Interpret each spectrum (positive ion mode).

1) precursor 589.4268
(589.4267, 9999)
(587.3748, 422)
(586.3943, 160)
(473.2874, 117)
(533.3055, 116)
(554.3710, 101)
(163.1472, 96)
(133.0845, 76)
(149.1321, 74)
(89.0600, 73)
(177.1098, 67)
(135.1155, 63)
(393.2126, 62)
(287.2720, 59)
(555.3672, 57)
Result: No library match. No confident formula. Fragments with one fitting formula: 149.1321 C11H17+, 89.0600 C4H9O2+. Often a marker: 89.0600 (polyethylene glycol unit); isomers are possible. Observed at 8.5 min.

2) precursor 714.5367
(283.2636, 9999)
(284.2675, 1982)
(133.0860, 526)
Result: [M+NH4]+ of C36H72O12; probably CCCCCCCCCCCCCCCC(=O)OCCOCCOCCOCCOCCOCCOCCOCCOCCOCCO or a near isomer. Likely class: Fatty Acyls. Observed at 8.9 min.
Peak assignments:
133.0860 = C6H13O3+
283.2636 = C18H35O2+
Ranked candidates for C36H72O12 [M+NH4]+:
CCCCCCCCCCCCCCCC(=O)OCCOCCOCCOCCOCCOCCOCCOCCOCCOCCO: 74%
something else: 26%

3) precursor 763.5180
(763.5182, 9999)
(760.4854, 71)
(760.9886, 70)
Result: Ion formula C38H76NaO13+; adduct and structure open. Another ion of the same compound would help confirm this. Observed at 8.8 min.

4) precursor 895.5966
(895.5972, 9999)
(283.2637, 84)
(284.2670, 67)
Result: Tentatively CCCCCCCCCCCCCCCC(=O)OCCOCCOCCOCCOCCOCCOCCOCCOCCOCCOCCOCCOCCOCCO or a related isomer (C44H88O16, [M+Na]+). Another ion of the same compound would help confirm this. Observed at 8.7 min.
Peak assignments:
283.2637 = C18H35O2+
895.5972 = precursor

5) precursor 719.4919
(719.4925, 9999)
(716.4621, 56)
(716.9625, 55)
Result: Ion formula C36H72NaO12+; adduct and structure open. Another ion of the same compound would help confirm this. Observed at 8.8 min.

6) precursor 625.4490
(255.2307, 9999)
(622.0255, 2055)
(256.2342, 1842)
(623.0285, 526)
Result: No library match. Formula candidates: C39H61O6+ (score 0.08, explains 45%). Observed at 8.2 min.

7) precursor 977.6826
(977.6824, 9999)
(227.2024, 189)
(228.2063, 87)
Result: Best ion formula, uncertain: C50H98NaO16+. Another ion of the same compound would help confirm this. Observed at 10.3 min.

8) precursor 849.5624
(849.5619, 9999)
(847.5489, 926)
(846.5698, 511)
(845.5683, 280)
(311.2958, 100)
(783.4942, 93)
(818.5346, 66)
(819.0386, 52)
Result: Best ion formula, uncertain: C42H84NNaO12P+. What was isolated is the M+1 isotope of that ion. Observed at 9.4 min.

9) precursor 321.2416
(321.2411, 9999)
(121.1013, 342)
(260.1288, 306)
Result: [M+Na]+ of C18H34O3; best candidate, uncertain: 10-Oxooctadecanoic acid, CCCCCCCCC(=O)CCCCCCCCC(=O)O. Likely class: Fatty Acyls. Another ion of the same compound would help confirm this. Observed at 7.9 min.
Peak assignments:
121.1013 = C9H13+
321.2411 = precursor

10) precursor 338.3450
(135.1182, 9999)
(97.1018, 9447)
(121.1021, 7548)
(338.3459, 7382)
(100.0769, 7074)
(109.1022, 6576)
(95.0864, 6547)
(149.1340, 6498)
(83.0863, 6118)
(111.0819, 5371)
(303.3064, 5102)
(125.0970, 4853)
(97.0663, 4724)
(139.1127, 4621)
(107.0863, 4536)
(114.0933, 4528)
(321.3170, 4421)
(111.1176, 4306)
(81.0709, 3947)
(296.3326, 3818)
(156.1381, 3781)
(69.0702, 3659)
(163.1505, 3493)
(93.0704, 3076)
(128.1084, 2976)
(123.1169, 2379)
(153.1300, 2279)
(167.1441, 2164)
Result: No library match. No confident formula. Losses from the precursor: NH3 to 321.3170, H2O + NH3 to 303.3064, C2H2O to 296.3326. Fragments with one fitting formula: 167.1441 C11H19O+, 139.1127 C9H15O+, 125.0970 C8H13O+, 123.1169 C9H15+, 121.1021 C9H13+, 111.1176 C8H15+, 109.1022 C8H13+, 107.0863 C8H11+, 100.0769 C5H10NO+, 97.1018 C7H13+, 95.0864 C7H11+, 93.0704 C7H9+, 83.0863 C6H11+, 81.0709 C6H9+, 69.0702 C5H9+. Observed at 9.8 min.

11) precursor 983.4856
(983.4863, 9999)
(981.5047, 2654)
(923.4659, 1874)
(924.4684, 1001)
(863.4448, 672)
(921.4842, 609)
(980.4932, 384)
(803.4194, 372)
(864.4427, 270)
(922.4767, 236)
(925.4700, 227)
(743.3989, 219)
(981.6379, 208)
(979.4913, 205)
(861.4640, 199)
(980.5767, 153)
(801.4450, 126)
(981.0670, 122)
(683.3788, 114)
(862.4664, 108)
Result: Best ion formula, uncertain: C47H76NaO20+. Observed at 8.0 min.
Peak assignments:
803.4194 = C41H64NaO14+
864.4427 = C43H69NaO16+•
921.4842 = C46H74NaO17+
983.4863 = precursor

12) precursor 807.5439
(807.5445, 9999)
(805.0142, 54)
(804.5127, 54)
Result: Ion formula C40H80NaO14+; adduct and structure open. Another ion of the same compound would help confirm this. Observed at 8.8 min.

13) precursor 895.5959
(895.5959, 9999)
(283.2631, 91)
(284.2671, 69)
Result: Tentatively CCCCCCCCCCCCCCCC(=O)OCCOCCOCCOCCOCCOCCOCCOCCOCCOCCOCCOCCOCCOCCO or a related isomer (C44H88O16, [M+Na]+). Another ion of the same compound would help confirm this. Observed at 8.7 min.
Peak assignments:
283.2631 = C18H35O2+
895.5959 = precursor

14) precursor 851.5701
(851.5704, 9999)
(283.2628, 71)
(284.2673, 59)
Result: Tentatively CCCCCCCCCCCCCCCC(=O)OCCOCCOCCOCCOCCOCCOCCOCCOCCOCCOCCOCCOCCO or a related isomer (C42H84O15, [M+Na]+). Another ion of the same compound would help confirm this. Observed at 8.7 min.
Peak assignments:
283.2628 = C18H35O2+
851.5704 = precursor

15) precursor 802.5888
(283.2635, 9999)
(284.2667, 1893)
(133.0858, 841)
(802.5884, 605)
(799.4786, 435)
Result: [M+NH4]+ of C40H80O14; probably CCCCCCCCCCCCCCCC(=O)OCCOCCOCCOCCOCCOCCOCCOCCOCCOCCOCCOCCO or a near isomer. Likely class: Fatty Acyls. Observed at 8.8 min.
Peak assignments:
133.0858 = C6H13O3+
283.2635 = C18H35O2+
802.5884 = precursor
Ranked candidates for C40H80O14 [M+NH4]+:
CCCCCCCCCCCCCCCC(=O)OCCOCCOCCOCCOCCOCCOCCOCCOCCOCCOCCOCCO: 72%
something else: 28%

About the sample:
Species: Homo sapiens
Acquired on: maXis
Study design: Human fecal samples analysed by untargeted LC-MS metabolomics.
Preparation in this study: C18 reversed-phase UPLC coupled to Bruker Daltonics maXis Impact QTOF mass spectrometer.
This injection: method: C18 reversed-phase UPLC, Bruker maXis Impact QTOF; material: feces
Project: ONR - Human- QTOF
